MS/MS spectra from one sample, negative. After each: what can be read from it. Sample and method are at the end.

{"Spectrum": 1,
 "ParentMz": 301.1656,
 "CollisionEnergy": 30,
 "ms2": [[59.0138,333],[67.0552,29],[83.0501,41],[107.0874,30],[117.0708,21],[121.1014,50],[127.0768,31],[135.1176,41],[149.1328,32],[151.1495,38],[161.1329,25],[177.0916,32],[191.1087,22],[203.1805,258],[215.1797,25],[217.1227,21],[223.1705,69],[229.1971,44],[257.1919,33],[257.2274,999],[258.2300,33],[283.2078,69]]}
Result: Ion formula C15H25O6-; adduct and structure open. A better scan would help confirm this. The spectrum may be mixed. Elutes at 3.6 min.

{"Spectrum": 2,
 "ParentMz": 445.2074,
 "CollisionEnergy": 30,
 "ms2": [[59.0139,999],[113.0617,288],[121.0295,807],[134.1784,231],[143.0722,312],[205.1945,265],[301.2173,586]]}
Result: Tentative composition C21H33O10-. This ion alone may not settle the call. Elutes at 3.6 min.
Annotated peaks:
m/z 143.0722 C7H11O3-
m/z 121.0295 C7H5O2-
m/z 113.0617 C6H9O2-
m/z 59.0139 C2H3O2-

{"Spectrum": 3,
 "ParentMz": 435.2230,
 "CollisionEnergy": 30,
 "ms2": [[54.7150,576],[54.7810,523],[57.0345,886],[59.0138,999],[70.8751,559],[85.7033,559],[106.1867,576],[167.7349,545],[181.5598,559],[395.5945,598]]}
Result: Tentative composition C20H35O10-. A better scan would help confirm this. The spectrum may be mixed. Elutes at 3.6 min.

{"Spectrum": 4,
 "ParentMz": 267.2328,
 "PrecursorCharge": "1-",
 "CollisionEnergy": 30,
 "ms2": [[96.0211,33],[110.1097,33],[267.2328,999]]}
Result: Tentative composition C17H31O2-. A better scan would help confirm this. Elutes at 3.6 min.

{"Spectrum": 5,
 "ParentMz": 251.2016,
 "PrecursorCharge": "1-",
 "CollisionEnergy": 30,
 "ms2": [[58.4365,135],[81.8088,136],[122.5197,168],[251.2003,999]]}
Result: Ion formula C16H27O2-; adduct and structure open. A better scan would help confirm this. Elutes at 3.6 min.

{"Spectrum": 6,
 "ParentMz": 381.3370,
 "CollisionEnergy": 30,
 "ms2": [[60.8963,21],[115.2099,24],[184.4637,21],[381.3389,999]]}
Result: Tentative composition C24H45O3-. A better scan would help confirm this. Elutes at 3.6 min.

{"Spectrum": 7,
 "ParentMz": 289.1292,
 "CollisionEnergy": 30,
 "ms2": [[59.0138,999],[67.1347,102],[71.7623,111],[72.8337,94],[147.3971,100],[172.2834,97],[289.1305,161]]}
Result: Ion formula C13H21O7-; adduct and structure open. A better scan would help confirm this. The spectrum may be mixed. Elutes at 3.6 min.
Annotated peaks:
m/z 289.1305 precursor
m/z 59.0138 C2H3O2-

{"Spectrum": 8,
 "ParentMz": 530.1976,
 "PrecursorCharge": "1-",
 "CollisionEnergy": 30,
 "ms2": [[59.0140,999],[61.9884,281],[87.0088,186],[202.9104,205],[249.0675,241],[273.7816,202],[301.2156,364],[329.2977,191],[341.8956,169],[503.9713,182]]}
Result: No confident formula. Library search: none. Elutes at 3.6 min.

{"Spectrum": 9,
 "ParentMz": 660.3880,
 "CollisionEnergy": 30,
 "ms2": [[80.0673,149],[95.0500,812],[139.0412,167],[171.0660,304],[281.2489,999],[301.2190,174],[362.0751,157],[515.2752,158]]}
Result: Tentative composition C33H59NO10P-. Elutes at 3.6 min.
Annotated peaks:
m/z 281.2489 C18H33O2-
m/z 171.0660 C8H11O4-
m/z 95.0500 C6H7O-

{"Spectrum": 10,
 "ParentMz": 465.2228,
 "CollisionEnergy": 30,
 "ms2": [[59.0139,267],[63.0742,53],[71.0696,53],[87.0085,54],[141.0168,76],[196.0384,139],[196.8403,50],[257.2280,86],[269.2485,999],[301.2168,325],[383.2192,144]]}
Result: Formula candidates: C23H33N2O8- (69% of fragment height). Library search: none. Elutes at 3.6 min.

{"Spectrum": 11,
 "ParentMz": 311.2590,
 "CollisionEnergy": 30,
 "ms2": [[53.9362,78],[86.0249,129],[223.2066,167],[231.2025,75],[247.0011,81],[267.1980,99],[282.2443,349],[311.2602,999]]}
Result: Tentative composition C19H35O3-. A better scan would help confirm this. Elutes at 3.6 min.

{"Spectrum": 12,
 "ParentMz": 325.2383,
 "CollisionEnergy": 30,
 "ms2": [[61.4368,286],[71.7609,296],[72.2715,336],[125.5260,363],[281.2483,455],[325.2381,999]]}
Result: Ion formula C19H33O4-; adduct and structure open. A better scan would help confirm this. The spectrum may be mixed. Elutes at 3.6 min.

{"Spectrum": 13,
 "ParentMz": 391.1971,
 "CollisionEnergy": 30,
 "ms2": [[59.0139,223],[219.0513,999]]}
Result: Tentative composition C18H31O9-. A better scan would help confirm this. The spectrum may be mixed. Elutes at 3.6 min.
Annotated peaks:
m/z 219.0513 C8H11O7-
m/z 59.0139 C2H3O2-

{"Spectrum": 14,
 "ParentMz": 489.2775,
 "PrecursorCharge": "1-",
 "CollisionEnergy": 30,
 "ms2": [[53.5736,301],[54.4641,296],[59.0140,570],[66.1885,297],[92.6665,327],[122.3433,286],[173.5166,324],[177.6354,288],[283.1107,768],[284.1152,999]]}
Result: Tentative composition C28H42O5P-. A better scan would help confirm this. Some main peaks are unassigned, so the spectrum may be mixed. Elutes at 3.6 min.

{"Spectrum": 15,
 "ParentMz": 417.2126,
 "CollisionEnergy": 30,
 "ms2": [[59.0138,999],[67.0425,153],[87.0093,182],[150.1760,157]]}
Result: Tentative composition C20H33O9-. Elutes at 3.6 min.
Annotated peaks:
m/z 87.0093 C3H3O3-
m/z 59.0138 C2H3O2-

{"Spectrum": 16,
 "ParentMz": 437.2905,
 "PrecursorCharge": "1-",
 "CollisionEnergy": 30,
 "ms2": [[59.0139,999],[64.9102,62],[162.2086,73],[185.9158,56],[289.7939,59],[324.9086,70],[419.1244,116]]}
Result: Tentative composition C25H41O6-. A better scan would help confirm this. Elutes at 3.6 min.
Annotated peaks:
m/z 59.0139 C2H3O2-

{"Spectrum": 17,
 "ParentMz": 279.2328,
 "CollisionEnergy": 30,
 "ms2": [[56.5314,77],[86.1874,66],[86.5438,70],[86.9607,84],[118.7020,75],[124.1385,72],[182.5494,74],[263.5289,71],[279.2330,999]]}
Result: Ion formula C18H31O2-; adduct and structure open. A better scan would help confirm this. Elutes at 3.6 min.

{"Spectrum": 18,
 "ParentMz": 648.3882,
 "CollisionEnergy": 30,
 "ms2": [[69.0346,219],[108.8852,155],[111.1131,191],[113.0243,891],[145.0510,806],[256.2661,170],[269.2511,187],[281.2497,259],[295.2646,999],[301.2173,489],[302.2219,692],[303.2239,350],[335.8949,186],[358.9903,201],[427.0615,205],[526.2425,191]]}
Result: Tentatively the lipid PC 24:2;O2 (C32H60NO10P, [M-H]-). Elutes at 3.6 min.
Annotated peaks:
m/z 301.2173 C20H29O2-
m/z 295.2646 C19H35O2-
m/z 145.0510 C6H9O4-
m/z 113.0243 C5H5O3-
m/z 69.0346 C4H5O-

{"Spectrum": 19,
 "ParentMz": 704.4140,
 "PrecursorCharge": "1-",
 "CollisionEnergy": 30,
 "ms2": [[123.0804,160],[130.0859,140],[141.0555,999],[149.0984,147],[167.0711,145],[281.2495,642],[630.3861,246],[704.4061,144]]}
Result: Tentative composition C35H63NO11P-. Elutes at 3.6 min.
Annotated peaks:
m/z 704.4061 precursor
m/z 281.2495 C18H33O2-
m/z 167.0711 C9H11O3-
m/z 141.0555 C7H9O3-

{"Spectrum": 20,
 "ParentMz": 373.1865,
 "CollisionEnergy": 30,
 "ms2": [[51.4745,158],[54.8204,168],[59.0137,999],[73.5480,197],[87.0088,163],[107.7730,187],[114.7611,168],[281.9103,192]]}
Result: Ion formula C18H29O8-; adduct and structure open. Elutes at 3.6 min.
Annotated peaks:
m/z 87.0088 C3H3O3-
m/z 59.0137 C2H3O2-

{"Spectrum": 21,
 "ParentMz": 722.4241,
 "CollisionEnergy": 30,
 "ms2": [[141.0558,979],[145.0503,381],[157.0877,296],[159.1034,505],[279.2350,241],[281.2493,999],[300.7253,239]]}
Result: Tentative composition C35H65NO12P-. This ion alone may not settle the call. Elutes at 3.6 min.
Annotated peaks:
m/z 281.2493 C18H33O2-
m/z 159.1034 C8H15O3-
m/z 157.0877 C8H13O3-
m/z 145.0503 C6H9O4-
m/z 141.0558 C7H9O3-

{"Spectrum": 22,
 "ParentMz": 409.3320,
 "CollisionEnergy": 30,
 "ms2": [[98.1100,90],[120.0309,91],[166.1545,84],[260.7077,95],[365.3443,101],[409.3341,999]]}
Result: Tentative composition C25H45O4-. Elutes at 3.6 min.

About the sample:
MS platform: Thermo Orbitrap ID-X Tribrid
Preparation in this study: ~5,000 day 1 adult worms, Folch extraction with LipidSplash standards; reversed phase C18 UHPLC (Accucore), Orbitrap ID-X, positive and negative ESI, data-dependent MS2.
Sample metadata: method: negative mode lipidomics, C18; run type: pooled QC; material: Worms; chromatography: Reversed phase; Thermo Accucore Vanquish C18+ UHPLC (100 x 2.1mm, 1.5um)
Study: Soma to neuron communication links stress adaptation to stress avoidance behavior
